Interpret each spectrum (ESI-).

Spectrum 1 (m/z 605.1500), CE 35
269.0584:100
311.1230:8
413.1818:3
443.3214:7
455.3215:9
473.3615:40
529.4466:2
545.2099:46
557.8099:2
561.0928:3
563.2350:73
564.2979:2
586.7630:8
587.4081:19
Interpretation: The ion is C28H29O15-. A better scan would help confirm this. Much of the strong signal is not assigned to this ion. RT = 5875 s

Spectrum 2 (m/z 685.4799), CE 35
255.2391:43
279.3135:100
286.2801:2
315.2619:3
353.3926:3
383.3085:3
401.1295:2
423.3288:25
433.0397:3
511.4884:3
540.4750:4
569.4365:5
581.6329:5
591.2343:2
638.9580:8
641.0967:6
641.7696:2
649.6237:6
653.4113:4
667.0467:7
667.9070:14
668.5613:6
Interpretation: Tentative composition C38H70O8P-. A better scan would help confirm this. Much of the strong signal is not assigned to this ion. RT = 5881 s

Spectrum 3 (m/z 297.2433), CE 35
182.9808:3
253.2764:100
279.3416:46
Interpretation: Tentative composition C18H33O3-. Much of the strong signal is not assigned to this ion. RT = 5884 s

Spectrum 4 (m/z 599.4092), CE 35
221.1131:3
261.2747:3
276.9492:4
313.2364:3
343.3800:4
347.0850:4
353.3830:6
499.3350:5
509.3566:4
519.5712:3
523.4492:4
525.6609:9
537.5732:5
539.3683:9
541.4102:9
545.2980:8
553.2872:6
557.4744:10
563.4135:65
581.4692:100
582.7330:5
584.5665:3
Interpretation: Tentative composition C40H55O4-. A better scan would help confirm this. Much of the strong signal is not assigned to this ion. RT = 5896 s

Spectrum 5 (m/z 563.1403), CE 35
269.0809:100 [C16H13O4-]
413.3815:3
431.2201:17
443.2325:5
545.3863:3
Interpretation: Ion C26H27O14-, likely [M-H]- of C26H28O14; structure open. A better scan would help confirm this. Estimated probability 0.74. The spectrum may be mixed. RT = 5896 s.
Structure candidates for C26H28O14 [M-H]-, most likely first: Apiin, O=c1cc(-c2ccc(O)cc2)oc2cc(OC3OC(CO)C(O)C(O)C3OC3OCC(O)(CO)C3O)cc(O)c12 (30%); O=c1cc(-c2ccc(O)cc2)oc2cc(OC3OC(CO)C(OC4OCC(O)(CO)C4O)C(O)C3O)cc(O)c12 (5%); O=c1cc(-c2ccc(OC3OC(CO)C(OC4OC(CO)C(O)C4O)C(O)C3O)cc2)oc2cc(O)cc(O)c12 (4%); O=c1cc(-c2ccc(O)cc2)oc2cc(OC3OC(CO)C(O)C(O)C3OC3OCC(O)C(O)C3O)cc(O)c12 (3%); lucidin 3-O-beta-primveroside, O=C1c2ccccc2C(=O)c2c1cc(OC1OC(COC3OCC(O)C(O)C3O)C(O)C(O)C1O)c(CO)c2O (3%); not listed (55%)

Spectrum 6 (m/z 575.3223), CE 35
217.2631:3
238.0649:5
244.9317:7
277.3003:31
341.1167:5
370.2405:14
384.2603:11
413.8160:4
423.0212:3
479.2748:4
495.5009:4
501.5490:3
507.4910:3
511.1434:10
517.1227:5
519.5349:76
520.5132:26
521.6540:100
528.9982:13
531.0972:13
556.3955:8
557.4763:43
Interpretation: Tentative composition C32H47O9-. Much of the strong signal is not assigned to this ion. RT = 5949 s

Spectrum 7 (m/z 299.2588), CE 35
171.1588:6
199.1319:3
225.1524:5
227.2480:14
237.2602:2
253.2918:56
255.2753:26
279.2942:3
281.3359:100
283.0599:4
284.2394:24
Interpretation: Tentative composition C18H35O3-. Much of the strong signal is not assigned to this ion. RT = 5949 s

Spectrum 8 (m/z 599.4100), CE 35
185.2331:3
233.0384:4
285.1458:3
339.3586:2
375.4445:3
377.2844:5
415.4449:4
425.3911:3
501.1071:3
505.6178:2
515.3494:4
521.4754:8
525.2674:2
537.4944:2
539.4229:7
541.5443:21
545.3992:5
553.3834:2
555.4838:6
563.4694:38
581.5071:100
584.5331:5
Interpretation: Tentative composition C40H55O4-. Much of the strong signal is not assigned to this ion. RT = 5954 s

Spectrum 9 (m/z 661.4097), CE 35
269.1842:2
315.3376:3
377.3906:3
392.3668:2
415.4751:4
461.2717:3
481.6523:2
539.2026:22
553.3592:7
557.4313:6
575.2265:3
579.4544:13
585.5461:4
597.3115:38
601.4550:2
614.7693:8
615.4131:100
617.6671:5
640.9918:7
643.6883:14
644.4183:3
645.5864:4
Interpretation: Tentative composition C41H57O7-. RT = 5964 s

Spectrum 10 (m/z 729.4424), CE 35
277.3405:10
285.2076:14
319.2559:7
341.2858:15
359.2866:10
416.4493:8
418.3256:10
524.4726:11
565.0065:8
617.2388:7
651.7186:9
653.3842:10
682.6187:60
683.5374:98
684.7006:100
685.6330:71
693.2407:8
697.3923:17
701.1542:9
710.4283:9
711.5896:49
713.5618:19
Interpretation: Tentative composition C38H65O13-. Much of the strong signal is not assigned to this ion. RT = 6049 s

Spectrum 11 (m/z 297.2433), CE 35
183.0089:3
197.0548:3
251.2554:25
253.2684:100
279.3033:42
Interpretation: Tentative composition C18H33O3-. Much of the strong signal is not assigned to this ion. RT = 6078 s

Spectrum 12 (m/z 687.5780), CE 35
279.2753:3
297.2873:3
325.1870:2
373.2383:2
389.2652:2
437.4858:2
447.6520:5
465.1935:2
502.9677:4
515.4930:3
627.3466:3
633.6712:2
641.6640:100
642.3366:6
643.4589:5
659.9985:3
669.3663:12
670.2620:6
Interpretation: Tentative composition C40H79O8-. Much of the strong signal is not assigned to this ion. RT = 6082 s

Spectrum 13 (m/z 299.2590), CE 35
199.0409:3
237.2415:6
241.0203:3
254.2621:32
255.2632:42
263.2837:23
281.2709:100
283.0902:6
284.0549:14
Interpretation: Tentative composition C18H35O3-. Much of the strong signal is not assigned to this ion. RT = 6086 s

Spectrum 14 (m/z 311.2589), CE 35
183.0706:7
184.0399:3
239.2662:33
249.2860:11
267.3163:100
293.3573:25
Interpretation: Tentative composition C19H35O3-. A better scan would help confirm this. Much of the strong signal is not assigned to this ion. RT = 6094 s

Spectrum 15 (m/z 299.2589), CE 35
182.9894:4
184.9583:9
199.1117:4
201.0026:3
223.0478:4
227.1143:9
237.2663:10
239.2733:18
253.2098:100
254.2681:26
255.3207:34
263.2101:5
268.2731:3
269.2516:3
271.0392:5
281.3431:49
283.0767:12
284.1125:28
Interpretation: Tentative composition C18H35O3-. Much of the strong signal is not assigned to this ion. RT = 6131 s

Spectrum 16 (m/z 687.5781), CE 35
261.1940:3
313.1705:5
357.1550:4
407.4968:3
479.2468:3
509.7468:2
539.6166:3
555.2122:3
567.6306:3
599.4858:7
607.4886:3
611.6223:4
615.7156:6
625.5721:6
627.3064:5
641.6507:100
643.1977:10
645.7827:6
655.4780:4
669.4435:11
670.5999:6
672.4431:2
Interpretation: Tentative composition C40H79O8-. Much of the strong signal is not assigned to this ion. RT = 6137 s

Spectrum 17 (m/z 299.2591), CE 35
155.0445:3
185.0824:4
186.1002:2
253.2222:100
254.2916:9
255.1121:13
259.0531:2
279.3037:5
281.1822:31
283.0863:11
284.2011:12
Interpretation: Tentative composition C18H35O3-. Much of the strong signal is not assigned to this ion. RT = 6161 s

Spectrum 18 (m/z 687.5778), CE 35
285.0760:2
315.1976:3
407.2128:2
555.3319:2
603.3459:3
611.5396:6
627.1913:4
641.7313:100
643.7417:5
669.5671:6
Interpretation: Tentative composition C40H79O8-. Much of the strong signal is not assigned to this ion. RT = 6174 s

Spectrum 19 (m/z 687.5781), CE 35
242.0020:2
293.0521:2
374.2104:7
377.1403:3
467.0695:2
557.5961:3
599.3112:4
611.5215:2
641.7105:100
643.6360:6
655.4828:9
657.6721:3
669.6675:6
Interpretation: Tentative composition C40H79O8-. Much of the strong signal is not assigned to this ion. RT = 6209 s

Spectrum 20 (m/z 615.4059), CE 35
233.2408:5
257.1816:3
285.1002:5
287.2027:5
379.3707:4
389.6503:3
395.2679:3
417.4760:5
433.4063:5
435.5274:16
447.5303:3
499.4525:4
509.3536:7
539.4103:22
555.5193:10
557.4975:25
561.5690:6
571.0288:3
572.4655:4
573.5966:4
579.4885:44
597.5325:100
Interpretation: Tentative composition C40H55O5-. Another ion of the same compound would help confirm this. Much of the strong signal is not assigned to this ion. RT = 6215 s

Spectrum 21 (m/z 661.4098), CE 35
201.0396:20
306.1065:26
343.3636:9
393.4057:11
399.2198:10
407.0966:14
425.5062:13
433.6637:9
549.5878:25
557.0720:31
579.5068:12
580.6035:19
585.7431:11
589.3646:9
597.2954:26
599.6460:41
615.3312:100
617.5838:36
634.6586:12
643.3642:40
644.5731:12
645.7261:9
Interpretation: Tentative composition C41H57O7-. A better scan would help confirm this. Much of the strong signal is not assigned to this ion. RT = 6228 s

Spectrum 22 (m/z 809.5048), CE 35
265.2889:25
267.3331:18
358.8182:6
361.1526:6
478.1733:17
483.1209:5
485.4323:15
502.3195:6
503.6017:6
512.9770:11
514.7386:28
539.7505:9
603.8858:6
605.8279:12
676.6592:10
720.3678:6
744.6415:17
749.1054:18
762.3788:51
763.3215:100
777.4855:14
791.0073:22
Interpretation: Tentative composition C44H73O13-. Much of the strong signal is not assigned to this ion. RT = 6234 s

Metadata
Listed for the study as a whole: Petroselinum crispum, blank sample
MS platform: LTQ-FT (Thermo Fisher Scientific)
This injection: organism: Petroselinum crispum; tissue: shoot; cultivar: Paramount; treatment: cultivation shelf grown, 34S labeled
Study: LC-MS analysis of parsley
